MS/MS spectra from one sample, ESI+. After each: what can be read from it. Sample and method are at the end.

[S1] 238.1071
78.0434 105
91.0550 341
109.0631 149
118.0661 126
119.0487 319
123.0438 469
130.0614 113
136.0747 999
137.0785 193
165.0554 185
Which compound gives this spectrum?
Ion C12H16NO4+, likely [M+H]+ of C12H15NO4; structure open. Class: Carboxylic acids and derivatives. (p = 0.80). RT 2.1 min.
Assigned peaks: m/z 91.0550 C7H7+; m/z 119.0487 C8H7O+; m/z 123.0438 C7H7O2+; m/z 136.0747 C8H10NO+; m/z 165.0554 C9H9O3+

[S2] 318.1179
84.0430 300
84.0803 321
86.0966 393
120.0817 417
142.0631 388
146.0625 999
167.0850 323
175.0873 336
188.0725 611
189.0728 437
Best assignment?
Fragments with one fitting formula: 86.0966 C5H12N+, 84.0803 C5H10N+. Commonly read as 86.0966 (leucine or isoleucine immonium), 84.0803 (lysine or pipecolate immonium), though other structures fit. RT 2.2 min.

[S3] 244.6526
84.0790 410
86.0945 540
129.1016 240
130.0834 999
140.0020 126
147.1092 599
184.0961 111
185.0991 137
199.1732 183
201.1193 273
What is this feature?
No annotation. RT 2.4 min.

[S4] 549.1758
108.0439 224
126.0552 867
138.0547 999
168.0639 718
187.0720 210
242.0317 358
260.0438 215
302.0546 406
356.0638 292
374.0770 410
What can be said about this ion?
Fragments with one fitting formula: 126.0552 C6H8NO2+. RT 2.2 min.

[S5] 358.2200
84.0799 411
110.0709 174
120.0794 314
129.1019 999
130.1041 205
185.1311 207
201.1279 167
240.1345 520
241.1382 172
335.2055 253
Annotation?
Fragments with one fitting formula: 110.0709 C5H8N3+, 84.0799 C5H10N+. Commonly read as 110.0709 (histidine immonium), 84.0799 (lysine or pipecolate immonium), though other structures fit. RT 2.2 min.

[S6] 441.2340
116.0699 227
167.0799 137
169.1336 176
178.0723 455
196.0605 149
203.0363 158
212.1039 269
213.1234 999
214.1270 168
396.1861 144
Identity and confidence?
Fragments with one fitting formula: 116.0699 C5H10NO2+. RT 2.3 min.

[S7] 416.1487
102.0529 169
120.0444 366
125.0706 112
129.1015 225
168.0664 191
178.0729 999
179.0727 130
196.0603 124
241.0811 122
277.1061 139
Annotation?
Fragments with one fitting formula: 168.0664 C8H10NO3+. RT 2.1 min.

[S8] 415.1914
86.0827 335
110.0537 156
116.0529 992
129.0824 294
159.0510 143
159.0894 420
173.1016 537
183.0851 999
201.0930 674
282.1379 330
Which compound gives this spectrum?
Not annotated. RT 2.6 min.

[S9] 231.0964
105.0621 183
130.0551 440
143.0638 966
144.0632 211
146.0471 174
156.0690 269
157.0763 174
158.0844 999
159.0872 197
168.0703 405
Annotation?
Candidate ion formulas, none certain: C13H15N2S+, score 0.66. If right, neutral C13H14N2S, [M+H]+. Assuming C13H15N2S+: fragments: 157.0763 C10H9N2+, 143.0638 C6H11N2S+. RT 2.5 min.

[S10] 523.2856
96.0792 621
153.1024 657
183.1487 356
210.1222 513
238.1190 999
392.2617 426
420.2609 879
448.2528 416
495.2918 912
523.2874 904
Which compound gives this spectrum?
Losses from the precursor: CO to 495.2918, C2H5NO2 to 448.2528. Fragments with one fitting formula: 153.1024 C8H13N2O+. RT 2.1 min.

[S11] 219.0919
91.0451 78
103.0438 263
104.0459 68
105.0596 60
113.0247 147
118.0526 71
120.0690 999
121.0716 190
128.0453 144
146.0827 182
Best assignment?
Candidate ion formulas, none certain: C15H11N2+, score 0.45. RT 2.5 min.

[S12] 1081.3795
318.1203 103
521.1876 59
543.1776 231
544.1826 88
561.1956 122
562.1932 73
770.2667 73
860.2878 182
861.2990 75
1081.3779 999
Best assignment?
Unassigned. RT 2.3 min.

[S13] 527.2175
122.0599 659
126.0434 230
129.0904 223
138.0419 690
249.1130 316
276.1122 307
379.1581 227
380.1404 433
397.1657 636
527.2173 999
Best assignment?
Not annotated. RT 2.5 min.

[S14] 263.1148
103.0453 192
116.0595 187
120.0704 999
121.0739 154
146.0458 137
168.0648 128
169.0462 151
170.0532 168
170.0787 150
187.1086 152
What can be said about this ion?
Unassigned. RT 2.6 min.

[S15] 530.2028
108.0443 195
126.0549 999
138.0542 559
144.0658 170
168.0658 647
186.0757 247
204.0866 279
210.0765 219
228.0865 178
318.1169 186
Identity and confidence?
Fragments with one fitting formula: 168.0658 C8H10NO3+, 144.0658 C6H10NO3+. RT 2.2 min.

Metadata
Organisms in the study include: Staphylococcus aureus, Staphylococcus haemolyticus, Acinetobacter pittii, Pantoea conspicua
Acquired on: maXis
Preparation in this study: 50% MeOH extraction of bacterial isolates; C18 reversed-phase UHPLC, Bruker maXis Impact QTOF, positive mode LC-MS/MS, 5 uL injection.
This injection: material: bacterial isolate extract; method: C18 reversed phase, positive mode, maXis Impact; extract: 50% methanol
Study: Metabolome vs Metagenome Project
MassIVE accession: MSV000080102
